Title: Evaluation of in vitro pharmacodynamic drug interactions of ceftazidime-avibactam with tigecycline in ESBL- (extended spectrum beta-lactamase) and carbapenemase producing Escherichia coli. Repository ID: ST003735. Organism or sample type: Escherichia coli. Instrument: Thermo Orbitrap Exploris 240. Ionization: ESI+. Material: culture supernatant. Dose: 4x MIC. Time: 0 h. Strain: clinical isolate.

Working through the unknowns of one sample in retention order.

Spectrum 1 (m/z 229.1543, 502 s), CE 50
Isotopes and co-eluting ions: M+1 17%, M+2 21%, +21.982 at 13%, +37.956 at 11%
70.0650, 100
C11H21N2O3+; most likely C11H20N2O3 as [M+H]+. No structure assigned. Class: Carboxylic acids and derivatives. A better scan would help confirm this. Confidence 0.77.
Ranked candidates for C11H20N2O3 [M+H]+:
- Pro-ile, CCC(C)C(NC(=O)C1CCCN1)C(=O)O: 14%
- not listed: 86%

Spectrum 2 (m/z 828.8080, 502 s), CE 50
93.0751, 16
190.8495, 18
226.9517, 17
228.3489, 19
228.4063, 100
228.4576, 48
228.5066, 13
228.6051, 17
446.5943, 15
Probably not a sample metabolite as such: salt cluster ion, C11H11O22ClNa13+. A better scan would help confirm this. Confidence 0.80.

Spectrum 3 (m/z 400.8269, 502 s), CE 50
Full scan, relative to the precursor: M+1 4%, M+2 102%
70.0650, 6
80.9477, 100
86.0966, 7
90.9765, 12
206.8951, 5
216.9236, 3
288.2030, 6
Likely inorganic or metal-containing ion. Confidence 0.80.

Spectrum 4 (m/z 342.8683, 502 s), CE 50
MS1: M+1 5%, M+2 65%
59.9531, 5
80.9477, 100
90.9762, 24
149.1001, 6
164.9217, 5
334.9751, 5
Likely inorganic or metal-containing ion. Confidence 0.80.

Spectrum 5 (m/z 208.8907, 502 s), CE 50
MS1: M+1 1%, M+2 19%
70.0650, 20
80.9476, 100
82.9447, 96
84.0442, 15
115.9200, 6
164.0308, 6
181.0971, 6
Formula: undetermined. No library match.

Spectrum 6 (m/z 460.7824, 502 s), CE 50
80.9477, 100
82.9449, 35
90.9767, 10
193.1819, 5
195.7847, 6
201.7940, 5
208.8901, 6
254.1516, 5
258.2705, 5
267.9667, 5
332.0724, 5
Likely inorganic or metal-containing ion. A better scan would help confirm this. Confidence 0.78.

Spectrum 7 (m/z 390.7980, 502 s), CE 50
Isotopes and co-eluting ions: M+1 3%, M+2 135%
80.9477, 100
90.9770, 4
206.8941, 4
Likely inorganic or metal-containing ion. Confidence 0.80.

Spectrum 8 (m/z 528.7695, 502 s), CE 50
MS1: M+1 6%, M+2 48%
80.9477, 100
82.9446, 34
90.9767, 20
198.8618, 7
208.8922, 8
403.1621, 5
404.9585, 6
Likely inorganic or metal-containing ion. Confidence 0.80.

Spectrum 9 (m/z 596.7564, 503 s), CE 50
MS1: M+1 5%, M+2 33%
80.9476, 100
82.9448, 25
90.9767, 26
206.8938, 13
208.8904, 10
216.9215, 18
Likely inorganic or metal-containing ion. Confidence 0.80.

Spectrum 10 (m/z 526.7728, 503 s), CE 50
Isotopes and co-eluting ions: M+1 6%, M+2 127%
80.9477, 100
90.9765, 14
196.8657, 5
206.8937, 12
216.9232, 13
Likely inorganic or metal-containing ion. Confidence 0.80.

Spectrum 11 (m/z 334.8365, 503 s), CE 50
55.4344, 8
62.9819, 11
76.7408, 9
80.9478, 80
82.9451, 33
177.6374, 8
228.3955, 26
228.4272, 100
Likely inorganic or metal-containing ion. A better scan would help confirm this. Confidence 0.78.

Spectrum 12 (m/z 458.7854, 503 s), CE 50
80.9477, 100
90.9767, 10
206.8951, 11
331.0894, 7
Likely inorganic or metal-containing ion. Confidence 0.80.

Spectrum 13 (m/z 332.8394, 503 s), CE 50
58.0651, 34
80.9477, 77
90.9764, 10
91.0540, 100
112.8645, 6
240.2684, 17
Small ions: 91.0540 C7H7+, 58.0651 C3H8N+. Possible markers: 91.0540 (benzyl or tropylium). Formula: undetermined. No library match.

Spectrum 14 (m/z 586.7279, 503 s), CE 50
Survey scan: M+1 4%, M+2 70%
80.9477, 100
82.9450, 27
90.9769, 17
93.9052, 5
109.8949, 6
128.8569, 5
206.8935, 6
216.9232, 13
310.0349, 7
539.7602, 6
Likely inorganic or metal-containing ion. Confidence 0.80.

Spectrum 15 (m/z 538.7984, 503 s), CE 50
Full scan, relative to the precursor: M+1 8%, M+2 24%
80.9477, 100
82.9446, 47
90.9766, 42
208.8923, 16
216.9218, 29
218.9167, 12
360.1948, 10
Likely inorganic or metal-containing ion. Confidence 0.80.

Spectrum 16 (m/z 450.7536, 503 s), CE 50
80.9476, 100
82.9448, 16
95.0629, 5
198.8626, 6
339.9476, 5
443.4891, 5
Likely inorganic or metal-containing ion. Confidence 0.80.

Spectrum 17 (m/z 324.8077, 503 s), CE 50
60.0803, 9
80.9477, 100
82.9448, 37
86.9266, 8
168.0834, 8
Likely inorganic or metal-containing ion. Confidence 0.65.

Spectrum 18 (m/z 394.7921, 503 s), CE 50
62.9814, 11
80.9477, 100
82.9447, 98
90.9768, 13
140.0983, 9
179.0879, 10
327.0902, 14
Likely inorganic or metal-containing ion. Confidence 0.80.

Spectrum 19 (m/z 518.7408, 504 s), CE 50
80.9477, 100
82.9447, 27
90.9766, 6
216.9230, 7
Likely inorganic or metal-containing ion. Confidence 0.80.
